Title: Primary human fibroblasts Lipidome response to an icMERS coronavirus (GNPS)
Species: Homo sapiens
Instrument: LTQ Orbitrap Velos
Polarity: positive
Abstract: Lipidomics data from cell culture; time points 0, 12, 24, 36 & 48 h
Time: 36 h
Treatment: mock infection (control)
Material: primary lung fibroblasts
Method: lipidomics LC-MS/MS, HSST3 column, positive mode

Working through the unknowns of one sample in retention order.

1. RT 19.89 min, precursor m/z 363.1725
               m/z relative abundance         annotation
          109.1012                312
          251.0466               9922       C12H12O4P+
          307.1091              10000 C16H20O4P+ (C4H8 lost)
          363.1716               2827        precursor
Interpretation: Ion C20H28O4P+, likely [M+H]+ of C20H27O4P; structure open. Class: Organic phosphoric acids and derivatives.
Possible structures for C20H27O4P [M+H]+ (probability): bis(4-tert-butylphenyl) hydrogen phosphate, CC(C)(C)c1ccc(OP(=O)(O)Oc2ccc(C(C)(C)C)cc2)cc1, p=0.28 | bis(2-tert-butylphenyl) hydrogen phosphate, CC(C)(C)c1ccccc1OP(=O)(O)Oc1ccccc1C(C)(C)C, p=0.08 | not listed, p=0.64

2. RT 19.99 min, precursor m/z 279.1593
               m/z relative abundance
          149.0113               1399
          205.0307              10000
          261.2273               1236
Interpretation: Composition C16H23O4+; not identified further. This scan alone may not settle the call. Much of the strong signal is not assigned to this ion.

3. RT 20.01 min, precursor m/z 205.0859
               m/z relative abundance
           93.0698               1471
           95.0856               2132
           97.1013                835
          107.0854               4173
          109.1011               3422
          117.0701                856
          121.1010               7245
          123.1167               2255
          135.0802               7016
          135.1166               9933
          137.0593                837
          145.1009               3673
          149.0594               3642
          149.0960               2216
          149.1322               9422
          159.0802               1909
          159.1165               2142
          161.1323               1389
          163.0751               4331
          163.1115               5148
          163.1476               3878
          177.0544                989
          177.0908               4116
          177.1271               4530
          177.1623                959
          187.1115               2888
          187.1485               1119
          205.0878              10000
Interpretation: Composition C12H13O3+; not identified further.

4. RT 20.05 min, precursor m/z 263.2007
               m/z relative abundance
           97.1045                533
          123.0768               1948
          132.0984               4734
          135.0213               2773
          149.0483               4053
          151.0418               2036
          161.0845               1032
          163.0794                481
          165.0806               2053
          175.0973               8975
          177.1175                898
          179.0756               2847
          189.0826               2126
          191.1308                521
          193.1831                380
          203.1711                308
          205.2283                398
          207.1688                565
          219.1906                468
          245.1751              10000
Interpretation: Best ion formula, uncertain: C17H27O2+. This scan alone may not settle the call. Much of the strong signal is not assigned to this ion.

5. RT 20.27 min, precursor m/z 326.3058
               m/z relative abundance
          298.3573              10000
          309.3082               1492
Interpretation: Best ion formula, uncertain: C20H40NO2+. Much of the strong signal is not assigned to this ion.

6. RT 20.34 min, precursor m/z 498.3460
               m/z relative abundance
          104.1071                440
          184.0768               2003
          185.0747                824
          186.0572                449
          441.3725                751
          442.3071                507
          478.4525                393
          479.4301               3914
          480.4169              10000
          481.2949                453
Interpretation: Best ion formula, uncertain: C24H51NO7P+. What was isolated is the M+2 isotope of that ion.

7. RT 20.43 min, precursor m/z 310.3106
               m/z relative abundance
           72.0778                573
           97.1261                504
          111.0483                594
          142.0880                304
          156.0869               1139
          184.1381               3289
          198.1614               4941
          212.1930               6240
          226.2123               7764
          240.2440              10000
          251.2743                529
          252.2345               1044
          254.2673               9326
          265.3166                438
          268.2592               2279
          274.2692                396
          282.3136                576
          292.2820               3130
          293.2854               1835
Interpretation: Best ion formula, uncertain: C20H40NO+. Much of the strong signal is not assigned to this ion.

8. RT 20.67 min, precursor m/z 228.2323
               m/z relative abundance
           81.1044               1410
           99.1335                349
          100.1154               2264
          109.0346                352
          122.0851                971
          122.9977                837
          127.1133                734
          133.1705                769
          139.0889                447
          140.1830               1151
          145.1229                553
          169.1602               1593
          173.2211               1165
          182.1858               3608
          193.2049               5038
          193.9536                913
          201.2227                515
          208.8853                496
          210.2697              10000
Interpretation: Best ion formula, uncertain: C14H30NO+.
